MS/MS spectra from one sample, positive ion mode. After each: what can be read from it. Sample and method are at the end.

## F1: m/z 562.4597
strong (>30%): 84.081 [C5H10N+] 86.097 [C5H12N+] 100.076 [C5H10NO+] 414.338 [C27H44NO2+] 544.447 [C33H58N3O3+ loss of H2O] 545.453 562.458 [C33H60N3O4+ precursor]
medium (5-30%): 70.065 [C4H8N+] 72.081 [C4H10N+] 95.086 [C7H11+] 107.086 [C8H11+] 112.076 [C6H10NO+] 116.070 [C5H10NO2+] 140.068 173.134 [C13H17+] 411.289 415.338 [C31H43+] 429.301 430.302 526.432
weak (<5%): 81.070 [C6H9+] 107.049 [C7H7O+] 110.072 [C5H8N3+] 117.120 137.059 [C8H9O2+] 159.117 [C12H15+] 201.163 [C15H21+] 400.359 [C27H46NO+]
Identity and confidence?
Ion C33H60N3O4+, likely [M+H]+ of C33H59N3O4; structure open. Class: Steroids and steroid derivatives. Elutes at 3.6 min.
Structure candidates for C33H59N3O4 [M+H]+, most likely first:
- CC(=O)NCCCCNCCCNC(=O)CCC(C)C1CCC2C3CCC4CC(O)CCC4(C)C3CC(O)C12C: 0.21
- CC(=O)NCCCCNCCCNC(=O)CCC(C)C1CCC2C3CC(O)C4CC(O)CCC4(C)C3CCC12C: 0.13
- not listed: 0.66

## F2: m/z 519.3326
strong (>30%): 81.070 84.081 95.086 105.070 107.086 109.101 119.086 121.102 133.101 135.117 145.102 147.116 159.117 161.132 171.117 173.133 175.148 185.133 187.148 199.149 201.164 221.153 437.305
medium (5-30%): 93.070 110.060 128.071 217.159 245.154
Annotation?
Small ions: 173.133 C13H17+, 171.117 C13H15+, 161.132 C12H17+, 159.117 C12H15+, 147.116 C11H15+, 145.102 C11H13+, 135.117 C10H15+, 133.101 C10H13+, 121.102 C9H13+, 119.086 C9H11+, 109.101 C8H13+, 107.086 C8H11+, 105.070 C8H9+, 95.086 C7H11+, 93.070 C7H9+, 84.081 C5H10N+, 81.070 C6H9+. Formula: undetermined. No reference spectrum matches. Elutes at 3.7 min.

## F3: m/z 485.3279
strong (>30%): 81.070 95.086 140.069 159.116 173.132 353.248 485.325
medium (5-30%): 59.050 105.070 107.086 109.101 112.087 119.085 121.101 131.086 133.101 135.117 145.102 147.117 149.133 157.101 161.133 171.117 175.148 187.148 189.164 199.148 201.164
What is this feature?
Small ions: 173.132 C13H17+, 171.117 C13H15+, 161.133 C12H17+, 159.116 C12H15+, 157.101 C12H13+, 149.133 C11H17+, 147.117 C11H15+, 145.102 C11H13+, 135.117 C10H15+, 133.101 C10H13+, 131.086 C10H11+, 121.101 C9H13+, 119.085 C9H11+, 109.101 C8H13+, 107.086 C8H11+, 105.070 C8H9+, 95.086 C7H11+, 81.070 C6H9+, 59.050 C3H7O+. Formula: undetermined. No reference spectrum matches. Elutes at 3.7 min.

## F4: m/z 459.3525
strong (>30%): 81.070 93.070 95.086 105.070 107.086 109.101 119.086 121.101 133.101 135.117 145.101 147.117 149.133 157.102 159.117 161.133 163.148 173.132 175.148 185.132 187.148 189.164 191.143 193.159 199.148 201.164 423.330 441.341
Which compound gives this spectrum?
Losses from the precursor: H2O to 441.341, 2 H2O to 423.330. Small ions: 173.132 C13H17+, 163.148 C12H19+, 161.133 C12H17+, 159.117 C12H15+, 157.102 C12H13+, 149.133 C11H17+, 147.117 C11H15+, 145.101 C11H13+, 135.117 C10H15+, 133.101 C10H13+, 121.101 C9H13+, 119.086 C9H11+, 109.101 C8H13+, 107.086 C8H11+, 105.070 C8H9+, 95.086 C7H11+, 93.070 C7H9+, 81.070 C6H9+. Ranked ion formulas (unconfirmed): C23H47N4O5+, score 0.14. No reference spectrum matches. Elutes at 3.8 min.

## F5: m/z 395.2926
strong (>30%): 70.065 [C4H8N+] 377.280 [C22H37N2O3+ loss of H2O] 395.293 [C22H39N2O4+ precursor]
medium (5-30%): 58.066 [C3H8N+] 67.055 [C5H7+] 81.070 [C6H9+] 87.092 [C4H11N2+] 88.076 [C4H10NO+] 93.070 [C7H9+] 95.086 [C7H11+] 109.101 [C8H13+] 121.101 [C9H13+] 133.101 [C10H13+] 169.097 [C8H13N2O2+] 245.190 [C17H25O+] 312.231 [C21H30NO+ loss of CH9NO3] 330.243 [C21H32NO2+ loss of CH7NO2] 348.254 [C21H34NO3+ loss of CH5NO] 359.269 [C22H35N2O2+ loss of 2 H2O] 377.232 378.281
weak (<5%): 69.071 [C5H9+] 107.086 [C8H11+] 119.086 [C9H11+] 182.082 [C9H12NO3+] 203.181 [C15H23+] 221.191 [C15H25O+] 360.269
Which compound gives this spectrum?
Ion C22H39N2O4+, likely [M+H]+ of C22H38N2O4; structure open. Elutes at 3.8 min.

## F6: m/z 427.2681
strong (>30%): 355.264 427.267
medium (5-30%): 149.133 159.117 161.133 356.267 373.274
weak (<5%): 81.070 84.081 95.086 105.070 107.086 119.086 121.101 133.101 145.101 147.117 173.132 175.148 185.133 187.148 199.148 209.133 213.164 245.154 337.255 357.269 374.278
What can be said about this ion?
Composition C21H40NaO7+; not identified further. This ion alone may not settle the call. Elutes at 3.7 min.

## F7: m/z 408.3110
strong (>30%): 355.264 [C24H35O2+ loss of 2 H2O + NH3]
medium (5-30%): 81.070 [C6H9+] 107.086 [C8H11+] 145.101 [C11H13+] 159.117 [C12H15+] 213.164 [C16H21+] 337.253 [C24H33O+ loss of H9NO3] 356.267 373.274 [C24H37O3+ loss of H2O + NH3] 374.277
weak (<5%): 95.086 105.070 [C8H9+] 119.086 121.101 133.101 [C10H13+] 147.117 161.133 199.148 [C15H19+] 227.180 241.195 245.154 313.216 [C21H29O2+ loss of C3H13NO2] 319.242 [C24H31+ loss of H11NO4]
Annotation?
Tentatively 7alpha-hydroxy-3-oxo-5beta-cholan-24-oate, CC(CCC(=O)O)C1CCC2C3C(O)CC4CC(=O)CCC4(C)C3CCC12C or a related isomer (C24H38O4, [M+NH4]+). Class: Steroids and steroid derivatives. Elutes at 3.8 min.
Structure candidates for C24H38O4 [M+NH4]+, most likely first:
- Apocholic acid, CC(CCC(=O)O)C1CCC2=C3CCC4CC(O)CCC4(C)C3CC(O)C21C: 0.30
- 7alpha-hydroxy-3-oxo-5beta-cholan-24-oate, CC(CCC(=O)O)C1CCC2C3C(O)CC4CC(=O)CCC4(C)C3CCC12C: 0.12
- not listed: 0.58

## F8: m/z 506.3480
strong (>30%): 119.086 [C9H11+] 159.117 [C12H15+] 161.133 [C12H17+] 173.133 [C13H17+] 187.148 [C14H19+] 354.252 371.259 [C24H35O3+] 372.262 425.308 [C28H41O3+ loss of CH7NO3]
medium (5-30%): 81.070 [C6H9+] 95.086 [C7H11+] 105.070 [C8H9+] 107.086 [C8H11+] 121.101 [C9H13+] 131.086 [C10H11+] 133.101 [C10H13+] 145.101 [C11H13+] 147.117 [C11H15+] 171.117 [C13H15+] 175.148 [C13H19+] 185.133 [C14H17+] 189.128 [C13H17O+] 223.132 [C13H19O3+] 229.159 [C16H21O+] 336.240 [C16H34NO6+] 353.249 373.266 453.301 [C29H41O4+ loss of 2 H2O + NH3]
Best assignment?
Composition C29H48NO6+; not identified further. This scan alone may not settle the call. Elutes at 3.6 min.

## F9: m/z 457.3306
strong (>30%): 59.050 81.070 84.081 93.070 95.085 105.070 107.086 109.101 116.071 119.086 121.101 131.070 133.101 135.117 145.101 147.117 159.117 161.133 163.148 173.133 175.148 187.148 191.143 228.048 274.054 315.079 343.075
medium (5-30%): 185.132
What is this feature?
Small ions: 173.133 C13H17+, 163.148 C12H19+, 161.133 C12H17+, 159.117 C12H15+, 147.117 C11H15+, 145.101 C11H13+, 135.117 C10H15+, 133.101 C10H13+, 121.101 C9H13+, 119.086 C9H11+, 116.071 C5H10NO2+, 109.101 C8H13+, 107.086 C8H11+, 105.070 C8H9+, 95.085 C7H11+, 93.070 C7H9+, 84.081 C5H10N+, 81.070 C6H9+, 59.050 C3H7O+. Formula: undetermined. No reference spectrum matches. Elutes at 3.6 min.

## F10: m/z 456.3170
strong (>30%): 59.050 [C3H7O+] 131.070 [C6H11O3+]
medium (5-30%): 81.070 [C6H9+] 84.081 93.070 [C7H9+] 95.086 [C7H11+] 103.076 [C5H11O2+] 105.070 [C8H9+] 107.086 [C8H11+] 109.102 [C8H13+] 117.091 [C6H13O2+] 119.086 [C9H11+] 121.101 [C9H13+] 132.074 133.101 [C10H13+] 135.117 [C10H15+] 145.102 [C11H13+] 147.117 [C11H15+] 159.117 [C12H15+] 161.133 [C12H17+] 173.133 [C13H17+] 187.148 [C14H19+] 414.270 [C18H40NO9+ loss of C3H6] 447.346 456.315 [C21H46NO9+ precursor]
weak (<5%): 157.101 [C12H13+] 175.133 [C9H19O3+] 415.271
Best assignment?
Composition C21H46NO9+; not identified further. This scan alone may not settle the call. Elutes at 3.7 min.

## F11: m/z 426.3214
strong (>30%): 355.264 [C24H35O2+ loss of H9NO3] 373.274 [C24H37O3+ loss of 2 H2O + NH3]
medium (5-30%): 81.070 [C6H9+] 93.070 [C7H9+] 95.086 [C7H11+] 105.070 [C8H9+] 107.086 [C8H11+] 109.101 [C8H13+] 111.055 119.086 [C9H11+] 121.101 [C9H13+] 133.101 [C10H13+] 135.117 [C10H15+] 145.101 [C11H13+] 147.117 [C11H15+] 149.133 [C11H17+] 159.117 [C12H15+] 161.133 [C12H17+] 199.149 [C15H19+] 213.164 [C16H21+] 245.154 319.243 337.253 [C24H33O+ loss of H11NO4] 356.267 374.278
weak (<5%): 173.133 [C13H17+] 175.112 [C12H15O+] 185.132 [C14H17+]
What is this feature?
[M+NH4]+ of C24H40O5, probably Muricholic acid, CC(CCC(=O)O)C1CCC2C3C(O)C(O)C4CC(O)CCC4(C)C3CCC12C. Class: Steroids and steroid derivatives. Elutes at 3.8 min.
Structure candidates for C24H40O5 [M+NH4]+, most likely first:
- Muricholic acid, CC(CCC(=O)O)C1CCC2C3C(O)C(O)C4CC(O)CCC4(C)C3CCC12C: 0.72
- CC(CCC(=O)O)C1CCC2C3C(O)CC4CC(O)CCC4(C)C3C(O)CC12C: 0.05
- not listed: 0.23

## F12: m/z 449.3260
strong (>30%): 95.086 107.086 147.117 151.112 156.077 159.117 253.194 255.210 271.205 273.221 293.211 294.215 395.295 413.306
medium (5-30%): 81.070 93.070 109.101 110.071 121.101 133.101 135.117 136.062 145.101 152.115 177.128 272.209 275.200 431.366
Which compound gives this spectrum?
Losses from the precursor: 2 H2O to 413.306, 3 H2O to 395.295. Small ions: 159.117 C12H15+, 147.117 C11H15+, 145.101 C11H13+, 135.117 C10H15+, 133.101 C10H13+, 121.101 C9H13+, 109.101 C8H13+, 107.086 C8H11+, 95.086 C7H11+, 93.070 C7H9+, 81.070 C6H9+. Formula: undetermined. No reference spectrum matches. Elutes at 3.6 min.

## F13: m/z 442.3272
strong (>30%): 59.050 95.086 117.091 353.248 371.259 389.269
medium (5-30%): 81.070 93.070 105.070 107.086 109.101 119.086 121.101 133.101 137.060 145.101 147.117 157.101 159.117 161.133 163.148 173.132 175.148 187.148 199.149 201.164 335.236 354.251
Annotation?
Small ions: 173.132 C13H17+, 163.148 C12H19+, 161.133 C12H17+, 159.117 C12H15+, 157.101 C12H13+, 147.117 C11H15+, 145.101 C11H13+, 133.101 C10H13+, 121.101 C9H13+, 119.086 C9H11+, 109.101 C8H13+, 107.086 C8H11+, 105.070 C8H9+, 95.086 C7H11+, 93.070 C7H9+, 81.070 C6H9+, 59.050 C3H7O+. Ranked ion formulas (unconfirmed): C23H44N3O5+, score 0.19. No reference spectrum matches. Elutes at 3.7 min.

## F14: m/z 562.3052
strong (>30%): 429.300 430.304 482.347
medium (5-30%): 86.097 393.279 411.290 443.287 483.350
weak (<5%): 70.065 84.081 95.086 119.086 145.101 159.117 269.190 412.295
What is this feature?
Composition C27H48NO9S+; not identified further. This scan alone may not settle the call. Elutes at 3.8 min.

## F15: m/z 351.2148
strong (>30%): 351.214 [C20H31O5+ precursor]
medium (5-30%): 81.070 [C6H9+] 95.086 [C7H11+] 101.060 [C5H9O2+] 109.101 [C8H13+] 279.231 [C18H31O2+ loss of C2O3]
weak (<5%): 55.055 [C4H7+] 67.055 [C5H7+] 69.070 [C5H9+] 83.086 [C6H11+] 93.070 [C7H9+] 95.049 [C6H7O+] 105.070 [C8H9+] 107.086 [C8H11+] 109.064 [C7H9O+] 121.101 [C9H13+] 123.117 [C9H15+] 133.101 [C10H13+] 135.117 [C10H15+] 147.116 [C11H15+] 149.060 [C9H9O2+] 159.116 [C12H15+] 161.132 [C12H17+] 173.133 [C13H17+] 261.221 [C18H29O+ loss of C2H2O4] 280.237 297.242 333.205 [C20H29O4+ loss of H2O]
What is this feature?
Tentative composition C20H31O5+. This scan alone may not settle the call. Elutes at 3.7 min.

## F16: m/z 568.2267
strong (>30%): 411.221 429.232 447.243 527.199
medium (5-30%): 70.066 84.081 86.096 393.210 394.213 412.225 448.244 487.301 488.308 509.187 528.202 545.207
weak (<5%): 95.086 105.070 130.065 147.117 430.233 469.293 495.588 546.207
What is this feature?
Small ions: 86.096 C5H12N+, 84.081 C5H10N+, 70.066 C4H8N+. Formula: undetermined. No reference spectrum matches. Elutes at 3.8 min.

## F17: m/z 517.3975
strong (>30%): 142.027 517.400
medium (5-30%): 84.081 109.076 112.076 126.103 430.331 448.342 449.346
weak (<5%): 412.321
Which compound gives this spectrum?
Small ions: 109.076 C6H9N2+, 84.081 C5H10N+. Formula: undetermined. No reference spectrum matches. Elutes at 3.5 min.

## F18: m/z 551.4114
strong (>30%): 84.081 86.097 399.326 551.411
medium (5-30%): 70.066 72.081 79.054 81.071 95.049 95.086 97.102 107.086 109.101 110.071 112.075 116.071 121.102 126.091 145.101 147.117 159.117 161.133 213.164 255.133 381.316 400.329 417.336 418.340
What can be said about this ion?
Small ions: 161.133 C12H17+, 159.117 C12H15+, 147.117 C11H15+, 145.101 C11H13+, 121.102 C9H13+, 116.071 C5H10NO2+, 109.101 C8H13+, 107.086 C8H11+, 97.102 C7H13+, 95.086 C7H11+, 86.097 C5H12N+, 84.081 C5H10N+, 81.071 C6H9+, 79.054 C6H7+, 72.081 C4H10N+, 70.066 C4H8N+. Formula: undetermined. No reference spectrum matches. Elutes at 3.5 min.

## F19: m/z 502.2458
strong (>30%): 84.081 86.097 104.107 140.068 159.117 [C12H15+] 187.148 [C14H19+] 369.243 422.289 [C24H40NO5+ loss of SO3]
medium (5-30%): 81.070 [C6H9+] 93.070 [C7H9+] 95.085 [C7H11+] 105.070 [C8H9+] 107.086 [C8H11+] 109.101 [C8H13+] 119.086 [C9H11+] 121.101 [C9H13+] 133.101 [C10H13+] 145.101 [C11H13+] 147.117 [C11H15+] 161.133 [C12H17+] 171.117 [C13H15+] 173.132 [C13H17+] 185.133 [C14H17+] 199.148 [C15H19+] 201.164 [C15H21+] 351.232 370.247 432.347
What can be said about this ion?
Tentative composition C24H40NO8S+. Elutes at 3.6 min.

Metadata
Organism or sample type: Mus musculus
Mass spectrometer: QExactive
Study design: Male DBA/2J mice were treated chronically with paroxetine, an SSRI antidepressant, or vehicle for two weeks. Fecal pellets were collected after 1 and 2 weeks to test how the drug changes the fecal metabolome, especially bile acids.
This injection: material: feces; strain: DBA/2J; time: 2 weeks
Study: Mouse Paroxetine administration
Keywords: fecal metabolome, paroxetine, mouse
